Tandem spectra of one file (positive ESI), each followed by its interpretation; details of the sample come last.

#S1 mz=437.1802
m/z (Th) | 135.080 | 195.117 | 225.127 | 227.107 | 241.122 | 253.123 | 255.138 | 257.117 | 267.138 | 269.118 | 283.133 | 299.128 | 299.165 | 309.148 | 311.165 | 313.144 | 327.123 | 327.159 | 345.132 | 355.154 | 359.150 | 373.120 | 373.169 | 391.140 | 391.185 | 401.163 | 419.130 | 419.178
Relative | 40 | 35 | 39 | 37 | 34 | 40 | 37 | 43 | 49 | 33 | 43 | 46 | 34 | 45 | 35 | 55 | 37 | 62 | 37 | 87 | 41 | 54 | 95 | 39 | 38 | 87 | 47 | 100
Likely formula C22H28O9 ([M+H]+, ion C22H29O9+). A better scan would help confirm this. (p = 0.84). tR 303 s.
Peaks:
- 391.140: C20H23O8+
- 359.150: C20H23O6+
- 355.154: C21H23O5+
- 327.159: C20H23O4+
- 327.123: C19H19O5+
- 313.144: C19H21O4+
- 311.165: C20H23O3+
- 309.148: C20H21O3+
- 299.128: C18H19O4+
- 283.133: C18H19O3+
- 269.118: C17H17O3+
- 267.138: C18H19O2+
- 257.117: C16H17O3+
- 255.138: C17H19O2+
- 253.123: C17H17O2+
- 241.122: C16H17O2+
- 227.107: C15H15O2+
- 225.127: C16H17O+
- 195.117: C15H15+
- 135.080: C9H11O+

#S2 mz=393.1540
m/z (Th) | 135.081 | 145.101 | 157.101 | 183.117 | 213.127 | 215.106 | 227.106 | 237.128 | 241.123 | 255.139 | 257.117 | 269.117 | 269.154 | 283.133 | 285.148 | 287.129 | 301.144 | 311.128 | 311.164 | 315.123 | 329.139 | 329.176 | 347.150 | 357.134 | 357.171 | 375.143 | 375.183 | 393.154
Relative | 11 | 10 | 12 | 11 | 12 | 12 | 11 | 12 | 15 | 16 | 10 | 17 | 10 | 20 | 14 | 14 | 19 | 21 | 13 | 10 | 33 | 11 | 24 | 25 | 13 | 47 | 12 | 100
Composition C20H25O8+; not identified further. (p = 1.00). tR 303 s.
Peaks:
- 393.154: C20H25O8+ precursor
- 357.134: C20H21O6+
- 347.150: C19H23O6+
- 329.139: C19H21O5+
- 315.123: C18H19O5+
- 311.128: C19H19O4+
- 301.144: C18H21O4+
- 287.129: C17H19O4+
- 285.148: C18H21O3+
- 283.133: C18H19O3+
- 269.154: C18H21O2+
- 269.117: C17H17O3+
- 257.117: C16H17O3+
- 255.139: C17H19O2+
- 241.123: C16H17O2+
- 237.128: C17H17O+
- 227.106: C15H15O2+
- 215.106: C14H15O2+
- 213.127: C15H17O+
- 183.117: C14H15+
- 157.101: C12H13+
- 145.101: C11H13+
- 135.081: C9H11O+

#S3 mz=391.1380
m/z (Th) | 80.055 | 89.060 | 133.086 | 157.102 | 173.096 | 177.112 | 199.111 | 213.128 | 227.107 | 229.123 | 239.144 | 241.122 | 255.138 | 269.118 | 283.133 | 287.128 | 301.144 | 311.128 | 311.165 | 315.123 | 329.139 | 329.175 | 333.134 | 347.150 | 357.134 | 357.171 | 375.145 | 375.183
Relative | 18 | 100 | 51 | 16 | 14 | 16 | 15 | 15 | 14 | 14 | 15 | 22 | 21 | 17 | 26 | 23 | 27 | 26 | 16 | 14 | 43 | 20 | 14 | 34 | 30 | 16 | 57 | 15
Tentative formulas, best first: C20H23O8+ (score 0.26, explains 84%). Small ions: 157.102 C12H13+, 133.086 C6H13O3+, 89.060 C4H9O2+. Commonly read as 133.086 (polyethylene glycol unit), 89.060 (polyethylene glycol unit), though other structures fit. tR 309 s.

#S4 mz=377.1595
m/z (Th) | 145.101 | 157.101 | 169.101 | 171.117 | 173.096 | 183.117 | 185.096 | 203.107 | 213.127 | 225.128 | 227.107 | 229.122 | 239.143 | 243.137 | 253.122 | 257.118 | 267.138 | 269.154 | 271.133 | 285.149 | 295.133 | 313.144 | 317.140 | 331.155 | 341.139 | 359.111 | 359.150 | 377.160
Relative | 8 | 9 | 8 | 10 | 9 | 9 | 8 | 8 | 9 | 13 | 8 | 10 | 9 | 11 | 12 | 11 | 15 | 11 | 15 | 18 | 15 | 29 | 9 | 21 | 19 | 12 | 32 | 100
Likely formula C20H24O7 ([M+H]+, ion C20H25O7+). (p = 0.76). tR 311 s.
Possible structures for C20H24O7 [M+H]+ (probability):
- Ailanthone, C=C1C(O)C2(O)OCC34C(CC5C(C)=CC(=O)C(O)C5(C)C23)OC(=O)CC14 (0.07)
- CC1C(=O)OC2CC34C5CC(C(C)(C)C)C36CC(=O)OC6OC4(C(=O)O5)C21 (0.05)
- Shinjudilactone, CC1=CC(=O)C(O)C2(C)C1CC1OC(=O)CC3C(C)C4(O)C(=O)OCC13C42 (0.05)
- other (0.83)
Peaks:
- 377.160: C20H25O7+ precursor
- 341.139: C20H21O5+
- 331.155: C19H23O5+
- 313.144: C19H21O4+
- 295.133: C19H19O3+
- 285.149: C18H21O3+
- 271.133: C17H19O3+
- 269.154: C18H21O2+
- 267.138: C18H19O2+
- 257.118: C16H17O3+
- 253.122: C17H17O2+
- 243.137: C16H19O2+
- 239.143: C17H19O+
- 229.122: C15H17O2+
- 227.107: C15H15O2+
- 225.128: C16H17O+
- 213.127: C15H17O+
- 203.107: C13H15O2+
- 185.096: C13H13O+
- 183.117: C14H15+
- 173.096: C12H13O+
- 171.117: C13H15+
- 169.101: C13H13+
- 157.101: C12H13+
- 145.101: C11H13+

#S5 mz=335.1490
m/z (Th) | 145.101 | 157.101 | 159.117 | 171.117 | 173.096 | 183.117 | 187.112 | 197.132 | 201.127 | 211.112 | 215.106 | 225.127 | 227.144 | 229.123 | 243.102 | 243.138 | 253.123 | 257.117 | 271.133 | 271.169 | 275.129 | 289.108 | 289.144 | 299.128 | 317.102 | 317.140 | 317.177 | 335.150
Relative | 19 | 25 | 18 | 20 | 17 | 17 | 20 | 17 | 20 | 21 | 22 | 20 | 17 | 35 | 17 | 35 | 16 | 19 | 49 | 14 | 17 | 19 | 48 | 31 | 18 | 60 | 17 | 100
Likely formula C18H22O6 ([M+H]+, ion C18H23O6+). (p = 0.87). tR 307 s.
Peaks:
- 335.150: C18H23O6+ precursor
- 299.128: C18H19O4+
- 289.144: C17H21O4+
- 289.108: C16H17O5+
- 275.129: C16H19O4+
- 271.133: C17H19O3+
- 257.117: C16H17O3+
- 253.123: C17H17O2+
- 243.138: C16H19O2+
- 243.102: C15H15O3+
- 229.123: C15H17O2+
- 227.144: C16H19O+
- 225.127: C16H17O+
- 215.106: C14H15O2+
- 211.112: C15H15O+
- 201.127: C14H17O+
- 197.132: C15H17+
- 187.112: C13H15O+
- 183.117: C14H15+
- 173.096: C12H13O+
- 171.117: C13H15+
- 159.117: C12H15+
- 157.101: C12H13+
- 145.101: C11H13+

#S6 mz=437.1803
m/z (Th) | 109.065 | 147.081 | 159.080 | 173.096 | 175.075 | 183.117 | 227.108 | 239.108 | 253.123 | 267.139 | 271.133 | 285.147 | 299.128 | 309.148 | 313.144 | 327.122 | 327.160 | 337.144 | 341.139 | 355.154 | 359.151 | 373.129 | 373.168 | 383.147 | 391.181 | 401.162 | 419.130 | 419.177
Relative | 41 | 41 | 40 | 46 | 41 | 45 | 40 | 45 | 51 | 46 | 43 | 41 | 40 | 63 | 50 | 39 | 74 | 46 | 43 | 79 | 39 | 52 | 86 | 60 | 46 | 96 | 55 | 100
Likely formula C22H28O9 ([M+H]+, ion C22H29O9+). (p = 0.86). tR 312 s.
Peaks:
- 373.129: C20H21O7+
- 355.154: C21H23O5+
- 341.139: C20H21O5+
- 337.144: C21H21O4+
- 327.160: C20H23O4+
- 327.122: C19H19O5+
- 313.144: C19H21O4+
- 309.148: C20H21O3+
- 299.128: C18H19O4+
- 271.133: C17H19O3+
- 253.123: C17H17O2+
- 227.108: C15H15O2+
- 183.117: C14H15+
- 175.075: C11H11O2+
- 173.096: C12H13O+
- 159.080: C11H11O+
- 147.081: C10H11O+
- 109.065: C7H9O+

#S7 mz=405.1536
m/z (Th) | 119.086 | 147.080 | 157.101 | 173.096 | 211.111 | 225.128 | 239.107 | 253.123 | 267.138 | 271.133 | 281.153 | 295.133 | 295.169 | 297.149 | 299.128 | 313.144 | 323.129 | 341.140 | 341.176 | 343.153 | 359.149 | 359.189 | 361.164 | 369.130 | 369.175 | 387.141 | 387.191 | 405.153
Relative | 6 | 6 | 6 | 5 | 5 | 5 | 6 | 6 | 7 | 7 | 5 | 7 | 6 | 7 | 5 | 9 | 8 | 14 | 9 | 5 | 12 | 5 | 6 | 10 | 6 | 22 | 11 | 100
Likely calcium adduct ion: CaC15H29N2O8+. (p = 0.69). tR 310 s.

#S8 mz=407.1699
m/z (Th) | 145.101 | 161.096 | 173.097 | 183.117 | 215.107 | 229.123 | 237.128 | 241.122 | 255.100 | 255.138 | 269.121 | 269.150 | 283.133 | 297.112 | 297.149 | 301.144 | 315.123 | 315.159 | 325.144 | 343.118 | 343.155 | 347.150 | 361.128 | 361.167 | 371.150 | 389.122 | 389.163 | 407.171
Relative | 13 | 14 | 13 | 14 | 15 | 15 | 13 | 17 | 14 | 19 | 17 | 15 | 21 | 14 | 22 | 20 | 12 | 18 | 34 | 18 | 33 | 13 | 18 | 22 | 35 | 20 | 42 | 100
Likely formula C21H26O8 ([M+H]+, ion C21H27O8+). (p = 0.86). tR 301 s.
Peaks:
- 407.171: C21H27O8+ precursor
- 361.128: C19H21O7+
- 343.155: C20H23O5+
- 343.118: C19H19O6+
- 325.144: C20H21O4+
- 315.159: C19H23O4+
- 315.123: C18H19O5+
- 301.144: C18H21O4+
- 297.149: C19H21O3+
- 297.112: C18H17O4+
- 283.133: C18H19O3+
- 255.138: C17H19O2+
- 241.122: C16H17O2+
- 237.128: C17H17O+
- 229.123: C15H17O2+
- 215.107: C14H15O2+
- 183.117: C14H15+
- 173.097: C12H13O+
- 161.096: C11H13O+
- 145.101: C11H13+

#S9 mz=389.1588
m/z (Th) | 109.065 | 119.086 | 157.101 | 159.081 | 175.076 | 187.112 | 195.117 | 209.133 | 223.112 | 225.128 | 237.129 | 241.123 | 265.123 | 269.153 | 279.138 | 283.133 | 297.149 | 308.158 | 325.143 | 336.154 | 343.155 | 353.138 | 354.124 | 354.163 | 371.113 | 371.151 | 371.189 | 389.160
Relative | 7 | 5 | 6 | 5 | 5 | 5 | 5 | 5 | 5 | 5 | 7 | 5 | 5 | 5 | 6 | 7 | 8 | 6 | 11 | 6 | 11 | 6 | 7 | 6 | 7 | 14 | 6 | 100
Tentative composition C21H25O7+. Another ion of the same compound would help confirm this. (p = 0.58). tR 311 s.
Peaks:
- 389.160: C21H25O7+ precursor
- 353.138: C21H21O5+
- 325.143: C20H21O4+
- 297.149: C19H21O3+
- 283.133: C18H19O3+
- 279.138: C19H19O2+
- 269.153: C18H21O2+
- 265.123: C18H17O2+
- 241.123: C16H17O2+
- 225.128: C16H17O+
- 223.112: C16H15O+
- 209.133: C16H17+
- 195.117: C15H15+
- 187.112: C13H15O+
- 175.076: C11H11O2+
- 159.081: C11H11O+
- 157.101: C12H13+
- 119.086: C9H11+
- 109.065: C7H9O+

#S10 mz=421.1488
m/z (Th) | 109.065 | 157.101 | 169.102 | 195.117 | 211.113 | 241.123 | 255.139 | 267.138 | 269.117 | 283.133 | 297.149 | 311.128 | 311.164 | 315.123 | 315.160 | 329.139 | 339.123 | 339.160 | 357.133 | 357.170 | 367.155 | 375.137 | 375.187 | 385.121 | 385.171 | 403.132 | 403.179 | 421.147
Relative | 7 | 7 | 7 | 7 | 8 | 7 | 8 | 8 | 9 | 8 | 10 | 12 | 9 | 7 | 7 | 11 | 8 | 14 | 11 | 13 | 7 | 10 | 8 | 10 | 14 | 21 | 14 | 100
Composition C21H25O9+; not identified further. A better scan would help confirm this. (p = 0.90). tR 305 s.
Peaks:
- 421.147: C21H25O9+ precursor
- 357.133: C20H21O6+
- 339.123: C20H19O5+
- 329.139: C19H21O5+
- 315.123: C18H19O5+
- 311.128: C19H19O4+
- 297.149: C19H21O3+
- 283.133: C18H19O3+
- 269.117: C17H17O3+
- 267.138: C18H19O2+
- 255.139: C17H19O2+
- 241.123: C16H17O2+
- 195.117: C15H15+
- 169.102: C13H13+
- 157.101: C12H13+
- 109.065: C7H9O+

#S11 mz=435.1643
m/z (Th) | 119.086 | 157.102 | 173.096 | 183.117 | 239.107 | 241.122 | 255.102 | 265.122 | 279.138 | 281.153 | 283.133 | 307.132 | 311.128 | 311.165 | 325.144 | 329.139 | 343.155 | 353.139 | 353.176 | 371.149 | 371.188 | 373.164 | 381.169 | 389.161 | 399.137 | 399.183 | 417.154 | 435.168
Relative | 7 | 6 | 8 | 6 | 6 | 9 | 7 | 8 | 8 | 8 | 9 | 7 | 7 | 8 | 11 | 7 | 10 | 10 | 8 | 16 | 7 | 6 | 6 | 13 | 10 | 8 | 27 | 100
Precursor loses H2O to 417.154, CH2O2 + H2O to 371.149, C6H12O6 to 255.102. Small ions: 157.102 C12H13+, 119.086 C9H11+. tR 306 s.

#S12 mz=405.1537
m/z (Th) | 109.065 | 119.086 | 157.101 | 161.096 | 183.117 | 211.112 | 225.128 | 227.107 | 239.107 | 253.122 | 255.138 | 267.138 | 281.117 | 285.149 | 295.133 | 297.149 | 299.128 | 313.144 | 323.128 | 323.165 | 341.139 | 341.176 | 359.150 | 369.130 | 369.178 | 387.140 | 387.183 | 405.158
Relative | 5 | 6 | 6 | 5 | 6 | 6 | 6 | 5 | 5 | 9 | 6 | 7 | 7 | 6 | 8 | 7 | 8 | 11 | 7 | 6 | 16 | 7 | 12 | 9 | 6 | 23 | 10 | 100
Likely calcium adduct ion: CaC15H29N2O8+. (p = 0.69). tR 304 s.

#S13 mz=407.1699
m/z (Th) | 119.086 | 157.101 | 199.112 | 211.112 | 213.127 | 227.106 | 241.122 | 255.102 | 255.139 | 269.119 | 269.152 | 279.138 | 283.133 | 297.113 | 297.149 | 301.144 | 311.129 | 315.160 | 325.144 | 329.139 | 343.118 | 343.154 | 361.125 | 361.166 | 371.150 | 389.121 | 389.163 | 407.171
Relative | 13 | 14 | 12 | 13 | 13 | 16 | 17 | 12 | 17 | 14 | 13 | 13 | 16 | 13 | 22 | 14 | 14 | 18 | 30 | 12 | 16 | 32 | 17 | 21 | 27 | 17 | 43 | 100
Likely formula C21H26O8 ([M+H]+, ion C21H27O8+). (p = 0.75). tR 308 s.
Peaks:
- 407.171: C21H27O8+ precursor
- 371.150: C21H23O6+
- 343.154: C20H23O5+
- 343.118: C19H19O6+
- 329.139: C19H21O5+
- 325.144: C20H21O4+
- 315.160: C19H23O4+
- 311.129: C19H19O4+
- 301.144: C18H21O4+
- 297.149: C19H21O3+
- 297.113: C18H17O4+
- 283.133: C18H19O3+
- 279.138: C19H19O2+
- 255.139: C17H19O2+
- 255.102: C16H15O3+
- 241.122: C16H17O2+
- 227.106: C15H15O2+
- 213.127: C15H17O+
- 211.112: C15H15O+
- 199.112: C14H15O+
- 157.101: C12H13+
- 119.086: C9H11+

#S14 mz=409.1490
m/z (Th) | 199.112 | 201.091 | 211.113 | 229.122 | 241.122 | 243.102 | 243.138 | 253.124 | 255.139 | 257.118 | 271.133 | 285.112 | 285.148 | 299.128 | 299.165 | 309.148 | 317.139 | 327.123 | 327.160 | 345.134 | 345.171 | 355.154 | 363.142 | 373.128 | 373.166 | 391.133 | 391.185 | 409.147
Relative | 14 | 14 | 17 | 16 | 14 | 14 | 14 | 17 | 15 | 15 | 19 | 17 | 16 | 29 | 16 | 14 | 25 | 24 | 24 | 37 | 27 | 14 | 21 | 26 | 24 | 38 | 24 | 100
Likely formula C20H24O9 ([M+H]+, ion C20H25O9+). (p = 0.78). tR 304 s.
Peaks:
- 409.147: C20H25O9+ precursor
- 373.128: C20H21O7+
- 345.134: C19H21O6+
- 327.123: C19H19O5+
- 317.139: C18H21O5+
- 299.128: C18H19O4+
- 285.148: C18H21O3+
- 285.112: C17H17O4+
- 271.133: C17H19O3+
- 257.118: C16H17O3+
- 255.139: C17H19O2+
- 243.138: C16H19O2+
- 243.102: C15H15O3+
- 241.122: C16H17O2+
- 229.122: C15H17O2+
- 211.113: C15H15O+
- 201.091: C13H13O2+
- 199.112: C14H15O+

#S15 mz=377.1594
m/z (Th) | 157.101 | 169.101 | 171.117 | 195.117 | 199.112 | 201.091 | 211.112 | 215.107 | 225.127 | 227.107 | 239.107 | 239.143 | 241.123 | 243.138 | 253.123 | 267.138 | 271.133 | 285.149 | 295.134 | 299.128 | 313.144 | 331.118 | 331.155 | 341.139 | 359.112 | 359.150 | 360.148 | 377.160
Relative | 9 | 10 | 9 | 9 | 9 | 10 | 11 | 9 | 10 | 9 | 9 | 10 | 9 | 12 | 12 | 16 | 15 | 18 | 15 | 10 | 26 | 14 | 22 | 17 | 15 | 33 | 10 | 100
Composition C20H25O7+; not identified further. (p = 1.00). tR 306 s.
Peaks:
- 377.160: C20H25O7+ precursor
- 341.139: C20H21O5+
- 331.155: C19H23O5+
- 331.118: C18H19O6+
- 313.144: C19H21O4+
- 299.128: C18H19O4+
- 295.134: C19H19O3+
- 285.149: C18H21O3+
- 271.133: C17H19O3+
- 267.138: C18H19O2+
- 253.123: C17H17O2+
- 243.138: C16H19O2+
- 241.123: C16H17O2+
- 239.143: C17H19O+
- 239.107: C16H15O2+
- 227.107: C15H15O2+
- 225.127: C16H17O+
- 215.107: C14H15O2+
- 211.112: C15H15O+
- 201.091: C13H13O2+
- 199.112: C14H15O+
- 195.117: C15H15+
- 171.117: C13H15+
- 169.101: C13H13+
- 157.101: C12H13+

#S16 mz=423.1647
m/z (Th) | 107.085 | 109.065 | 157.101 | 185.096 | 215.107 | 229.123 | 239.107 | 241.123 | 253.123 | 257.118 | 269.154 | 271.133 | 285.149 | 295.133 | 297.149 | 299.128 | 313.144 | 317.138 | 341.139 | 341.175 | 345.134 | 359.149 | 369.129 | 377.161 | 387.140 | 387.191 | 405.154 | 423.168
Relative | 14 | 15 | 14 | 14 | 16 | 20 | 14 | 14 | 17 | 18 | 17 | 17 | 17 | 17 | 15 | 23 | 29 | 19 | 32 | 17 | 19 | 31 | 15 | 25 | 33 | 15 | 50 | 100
Precursor loses H2O to 405.154, CH2O2 + H2O to 359.149. Small ions: 157.101 C12H13+, 109.065 C7H9O+, 107.085 C8H11+. tR 310 s.

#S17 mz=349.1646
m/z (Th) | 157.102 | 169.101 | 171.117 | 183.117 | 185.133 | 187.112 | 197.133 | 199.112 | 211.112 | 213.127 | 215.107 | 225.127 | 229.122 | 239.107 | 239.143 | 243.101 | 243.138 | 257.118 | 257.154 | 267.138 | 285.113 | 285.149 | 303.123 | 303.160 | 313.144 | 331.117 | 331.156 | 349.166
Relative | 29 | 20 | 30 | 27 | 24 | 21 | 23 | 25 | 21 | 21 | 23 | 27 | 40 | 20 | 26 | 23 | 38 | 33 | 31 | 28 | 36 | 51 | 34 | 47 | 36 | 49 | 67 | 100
Likely formula C19H24O6 ([M+H]+, ion C19H25O6+). (p = 0.91). tR 314 s.
Peaks:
- 349.166: C19H25O6+ precursor
- 313.144: C19H21O4+
- 303.123: C17H19O5+
- 285.149: C18H21O3+
- 285.113: C17H17O4+
- 267.138: C18H19O2+
- 257.154: C17H21O2+
- 257.118: C16H17O3+
- 243.138: C16H19O2+
- 243.101: C15H15O3+
- 239.143: C17H19O+
- 239.107: C16H15O2+
- 229.122: C15H17O2+
- 225.127: C16H17O+
- 215.107: C14H15O2+
- 213.127: C15H17O+
- 211.112: C15H15O+
- 199.112: C14H15O+
- 197.133: C15H17+
- 187.112: C13H15O+
- 185.133: C14H17+
- 183.117: C14H15+
- 171.117: C13H15+
- 169.101: C13H13+
- 157.102: C12H13+

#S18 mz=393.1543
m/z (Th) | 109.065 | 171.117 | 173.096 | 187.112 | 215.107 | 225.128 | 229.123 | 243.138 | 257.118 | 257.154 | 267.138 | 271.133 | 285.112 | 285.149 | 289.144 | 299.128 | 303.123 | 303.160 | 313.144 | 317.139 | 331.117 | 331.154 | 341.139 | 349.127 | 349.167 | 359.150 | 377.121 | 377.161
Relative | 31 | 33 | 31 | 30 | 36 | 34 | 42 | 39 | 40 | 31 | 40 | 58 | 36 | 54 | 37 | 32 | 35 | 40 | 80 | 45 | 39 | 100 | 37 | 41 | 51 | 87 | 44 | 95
Tentative composition C20H25O8+. (p = 0.86). tR 310 s.
Peaks:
- 349.127: C18H21O7+
- 331.154: C19H23O5+
- 331.117: C18H19O6+
- 317.139: C18H21O5+
- 313.144: C19H21O4+
- 303.160: C18H23O4+
- 303.123: C17H19O5+
- 299.128: C18H19O4+
- 289.144: C17H21O4+
- 285.149: C18H21O3+
- 285.112: C17H17O4+
- 271.133: C17H19O3+
- 267.138: C18H19O2+
- 257.154: C17H21O2+
- 257.118: C16H17O3+
- 243.138: C16H19O2+
- 229.123: C15H17O2+
- 225.128: C16H17O+
- 215.107: C14H15O2+
- 187.112: C13H15O+
- 173.096: C12H13O+
- 171.117: C13H15+
- 109.065: C7H9O+

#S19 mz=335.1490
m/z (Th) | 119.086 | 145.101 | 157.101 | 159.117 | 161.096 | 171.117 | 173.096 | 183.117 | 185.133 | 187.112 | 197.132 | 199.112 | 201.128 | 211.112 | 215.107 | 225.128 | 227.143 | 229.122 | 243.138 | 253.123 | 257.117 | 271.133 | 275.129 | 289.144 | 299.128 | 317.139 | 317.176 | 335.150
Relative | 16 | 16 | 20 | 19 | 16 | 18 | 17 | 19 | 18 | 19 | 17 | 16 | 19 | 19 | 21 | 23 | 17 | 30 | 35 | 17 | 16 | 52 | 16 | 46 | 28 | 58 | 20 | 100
Likely formula C18H22O6 ([M+H]+, ion C18H23O6+). (p = 0.75). tR 313 s.
Peaks:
- 335.150: C18H23O6+ precursor
- 317.139: C18H21O5+
- 299.128: C18H19O4+
- 289.144: C17H21O4+
- 271.133: C17H19O3+
- 257.117: C16H17O3+
- 253.123: C17H17O2+
- 243.138: C16H19O2+
- 229.122: C15H17O2+
- 227.143: C16H19O+
- 225.128: C16H17O+
- 215.107: C14H15O2+
- 211.112: C15H15O+
- 201.128: C14H17O+
- 199.112: C14H15O+
- 197.132: C15H17+
- 187.112: C13H15O+
- 185.133: C14H17+
- 183.117: C14H15+
- 173.096: C12H13O+
- 171.117: C13H15+
- 161.096: C11H13O+
- 159.117: C12H15+
- 157.101: C12H13+
- 145.101: C11H13+
- 119.086: C9H11+

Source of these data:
Source given for the study: environmental samples
MS platform: Q Exactive
Preparation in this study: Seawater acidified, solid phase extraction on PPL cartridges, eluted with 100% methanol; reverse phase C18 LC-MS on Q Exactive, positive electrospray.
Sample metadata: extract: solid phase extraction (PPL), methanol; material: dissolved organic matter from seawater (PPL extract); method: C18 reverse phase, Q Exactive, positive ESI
Project: Lab ETNP 2017 and 2018
MassIVE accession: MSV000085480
